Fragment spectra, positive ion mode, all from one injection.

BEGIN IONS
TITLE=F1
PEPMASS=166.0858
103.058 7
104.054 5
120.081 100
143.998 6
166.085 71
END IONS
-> Likely formula C9H11NO2 ([M+H]+, ion C9H12NO2+). A better scan would help confirm this. (p = 0.72). Retention time: 0.8 min.
Peak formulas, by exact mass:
166.085: C9H12NO2+ precursor
120.081: C8H10N+
Possible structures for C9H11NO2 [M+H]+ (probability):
Phenylalanine, NC(Cc1ccccc1)C(=O)O: 0.30
none of these: 0.70

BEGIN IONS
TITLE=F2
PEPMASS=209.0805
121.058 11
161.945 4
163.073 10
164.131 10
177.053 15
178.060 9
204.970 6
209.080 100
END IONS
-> Likely formula C11H12O4 ([M+H]+, ion C11H13O4+). Retention time: 3.2 min.

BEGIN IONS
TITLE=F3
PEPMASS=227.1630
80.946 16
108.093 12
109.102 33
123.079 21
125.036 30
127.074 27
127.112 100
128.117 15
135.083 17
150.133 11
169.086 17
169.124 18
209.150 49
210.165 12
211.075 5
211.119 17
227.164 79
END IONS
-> The ion is C13H23O3+. A better scan would help confirm this. Retention time: 3.1 min.

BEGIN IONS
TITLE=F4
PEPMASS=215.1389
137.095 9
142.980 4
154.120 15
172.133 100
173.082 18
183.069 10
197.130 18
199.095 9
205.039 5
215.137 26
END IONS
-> Likely formula C10H18N2O3 ([M+H]+, ion C10H19N2O3+). A better scan would help confirm this. (p = 0.93). Retention time: 2.8 min.
Peak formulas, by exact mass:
215.137: C10H19N2O3+ precursor
172.133: C9H18NO2+
137.095: C9H13O+
Possible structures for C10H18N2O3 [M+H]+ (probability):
Dethiobiotin, CC1NC(=O)NC1CCCCCC(=O)O: 0.35
2-[1-[(carbamoylamino)methyl]cyclohexyl]acetic acid, NC(=O)NCC1(CC(=O)O)CCCCC1: 0.14
none of these: 0.51

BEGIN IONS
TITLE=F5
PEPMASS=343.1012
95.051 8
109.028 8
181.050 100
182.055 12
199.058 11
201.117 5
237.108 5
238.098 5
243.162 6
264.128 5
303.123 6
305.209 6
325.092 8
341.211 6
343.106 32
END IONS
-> Ion formula probably C15H19O9+. (p = 0.60). Retention time: 3.1 min.
Peak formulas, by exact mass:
343.106: C15H19O9+ precursor
325.092: C15H17O8+
181.050: C9H9O4+
109.028: C6H5O2+

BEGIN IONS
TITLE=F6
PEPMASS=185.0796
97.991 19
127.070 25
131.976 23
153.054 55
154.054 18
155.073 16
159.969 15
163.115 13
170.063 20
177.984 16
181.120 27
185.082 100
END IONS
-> The ion is C9H13O4+. A better scan would help confirm this. Retention time: 2.4 min.

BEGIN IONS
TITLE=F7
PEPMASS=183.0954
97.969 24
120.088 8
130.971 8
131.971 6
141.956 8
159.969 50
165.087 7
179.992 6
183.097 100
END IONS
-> Likely inorganic or metal-containing ion. (p = 0.80). Retention time: 1.7 min.

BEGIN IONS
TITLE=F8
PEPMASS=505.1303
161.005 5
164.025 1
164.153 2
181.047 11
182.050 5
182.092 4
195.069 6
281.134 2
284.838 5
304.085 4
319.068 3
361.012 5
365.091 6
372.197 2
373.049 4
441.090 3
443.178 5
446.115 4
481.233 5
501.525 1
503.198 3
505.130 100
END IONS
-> Ion formula probably C22H26NaO12+. Retention time: 3.1 min.

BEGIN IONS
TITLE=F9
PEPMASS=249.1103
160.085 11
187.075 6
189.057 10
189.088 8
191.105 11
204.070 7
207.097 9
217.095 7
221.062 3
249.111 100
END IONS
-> The ion is C14H17O4+. A better scan would help confirm this. Retention time: 2.9 min.

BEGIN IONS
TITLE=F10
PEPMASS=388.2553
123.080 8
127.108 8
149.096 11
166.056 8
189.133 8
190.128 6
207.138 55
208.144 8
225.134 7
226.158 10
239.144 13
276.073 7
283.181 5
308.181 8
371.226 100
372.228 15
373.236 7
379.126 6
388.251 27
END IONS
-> Likely Octaethylene glycol, OCCOCCOCCOCCOCCOCCOCCOCCO (C16H34O9, [M+NH4]+). A better scan would help confirm this. (p = 0.84). Retention time: 2.6 min.
Peak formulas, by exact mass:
388.251: C16H38NO9+ precursor
371.226: C16H35O9+
225.134: C9H21O6+
207.138: C13H19O2+
149.096: C10H13O+
123.080: C8H11O+
Possible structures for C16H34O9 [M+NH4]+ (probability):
Octaethylene glycol, OCCOCCOCCOCCOCCOCCOCCOCCO: 0.84
none of these: 0.16

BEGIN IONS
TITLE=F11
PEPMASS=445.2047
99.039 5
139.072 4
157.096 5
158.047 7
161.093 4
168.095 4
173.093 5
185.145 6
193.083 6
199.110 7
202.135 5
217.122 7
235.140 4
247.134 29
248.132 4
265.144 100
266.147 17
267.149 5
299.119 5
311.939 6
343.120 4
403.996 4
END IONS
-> Likely formula C21H32O10 ([M+H]+, ion C21H33O10+). (p = 0.82). Retention time: 2.7 min.
Peak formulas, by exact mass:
265.144: C15H21O4+
247.134: C15H19O3+
217.122: C14H17O2+
199.110: C14H15O+
Possible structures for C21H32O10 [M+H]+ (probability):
dihydrophaseic acid 4-O-glucoside, CC(C=CC1(O)C2(C)COC1(C)CC(OC1OC(CO)C(O)C(O)C1O)C2)=CC(=O)O: 0.14
none of these: 0.86

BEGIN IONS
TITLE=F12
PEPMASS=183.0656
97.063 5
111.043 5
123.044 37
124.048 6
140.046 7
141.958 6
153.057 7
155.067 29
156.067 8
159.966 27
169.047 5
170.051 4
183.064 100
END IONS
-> The ion is C9H11O4+. A better scan would help confirm this. Retention time: 2.8 min.

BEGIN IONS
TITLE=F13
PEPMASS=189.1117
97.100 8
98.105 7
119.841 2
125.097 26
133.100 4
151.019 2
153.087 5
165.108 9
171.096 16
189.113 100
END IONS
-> The ion is C9H17O4+. A better scan would help confirm this. Retention time: 3.3 min.

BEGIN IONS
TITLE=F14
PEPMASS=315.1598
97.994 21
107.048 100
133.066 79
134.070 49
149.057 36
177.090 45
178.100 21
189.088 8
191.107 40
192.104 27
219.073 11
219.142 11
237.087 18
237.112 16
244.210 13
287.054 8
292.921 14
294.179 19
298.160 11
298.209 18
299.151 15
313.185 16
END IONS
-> Likely formula C19H22O4 ([M+H]+, ion C19H23O4+). Retention time: 3.4 min.

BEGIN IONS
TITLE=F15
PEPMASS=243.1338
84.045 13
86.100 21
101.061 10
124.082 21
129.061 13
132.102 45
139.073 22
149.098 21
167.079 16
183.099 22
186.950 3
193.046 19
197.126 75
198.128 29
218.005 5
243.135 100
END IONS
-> Likely formula C11H18N2O4 ([M+H]+, ion C11H19N2O4+). Retention time: 2.4 min.

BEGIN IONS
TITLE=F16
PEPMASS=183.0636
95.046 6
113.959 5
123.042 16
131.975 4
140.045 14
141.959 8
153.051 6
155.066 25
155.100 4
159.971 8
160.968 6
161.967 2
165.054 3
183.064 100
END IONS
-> The ion is C9H11O4+. A better scan would help confirm this. Retention time: 2.8 min.

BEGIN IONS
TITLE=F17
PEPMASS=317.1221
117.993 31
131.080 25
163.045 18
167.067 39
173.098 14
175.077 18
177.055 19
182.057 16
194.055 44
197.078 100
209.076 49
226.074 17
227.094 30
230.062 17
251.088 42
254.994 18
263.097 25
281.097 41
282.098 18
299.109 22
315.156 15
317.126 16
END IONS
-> Ion formula probably C14H21O8+. A better scan would help confirm this. Much of the strong signal is not assigned to this ion. Retention time: 2.5 min.

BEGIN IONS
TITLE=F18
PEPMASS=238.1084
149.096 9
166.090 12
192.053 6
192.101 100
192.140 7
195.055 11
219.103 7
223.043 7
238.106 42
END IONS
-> Likely formula C12H15NO4 ([M+H]+, ion C12H16NO4+). A better scan would help confirm this. (p = 0.90). Retention time: 2.9 min.
Peak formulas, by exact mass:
238.106: C12H16NO4+ precursor
192.101: C11H14NO2+
149.096: C10H13O+
Possible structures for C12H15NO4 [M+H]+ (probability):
N-lactoyl-phenylalanine, CC(O)C(=O)NC(Cc1ccccc1)C(=O)O: 0.29
3-hydroxypropionyl phenylalanine, O=C(CCO)NC(Cc1ccccc1)C(=O)O: 0.05
none of these: 0.66

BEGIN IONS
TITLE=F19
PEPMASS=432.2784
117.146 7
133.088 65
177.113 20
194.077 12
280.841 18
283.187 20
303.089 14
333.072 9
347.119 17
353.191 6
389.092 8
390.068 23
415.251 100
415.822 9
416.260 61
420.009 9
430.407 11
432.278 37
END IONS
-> Ion formula probably C18H42NO10+. A better scan would help confirm this. (p = 0.82). Retention time: 2.7 min.
Peak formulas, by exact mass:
432.278: C18H42NO10+ precursor
415.251: C18H39O10+
177.113: C11H15NO+•

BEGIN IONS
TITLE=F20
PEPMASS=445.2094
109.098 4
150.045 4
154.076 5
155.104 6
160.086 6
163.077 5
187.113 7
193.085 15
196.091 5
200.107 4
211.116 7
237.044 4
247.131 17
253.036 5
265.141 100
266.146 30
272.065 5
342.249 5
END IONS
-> The ion is C21H33O10+. A better scan would help confirm this. Retention time: 2.7 min.

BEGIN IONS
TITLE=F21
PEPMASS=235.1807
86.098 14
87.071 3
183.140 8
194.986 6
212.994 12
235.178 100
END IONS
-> Ion formula probably C14H23N2O+. A better scan would help confirm this. Retention time: 2.4 min.

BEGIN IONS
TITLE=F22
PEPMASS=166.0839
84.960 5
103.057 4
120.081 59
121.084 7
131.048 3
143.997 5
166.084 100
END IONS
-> Ion formula probably C7H13NNaO2+. A better scan would help confirm this. Retention time: 0.9 min.

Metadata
Sample origin: Homo sapiens
Acquired on: maXis
Preparation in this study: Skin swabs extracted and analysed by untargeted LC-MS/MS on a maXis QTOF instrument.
Clinical group: psoriasis
Material: skin swab
Data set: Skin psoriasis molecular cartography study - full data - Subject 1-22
Keywords: Skin, Psoriasis
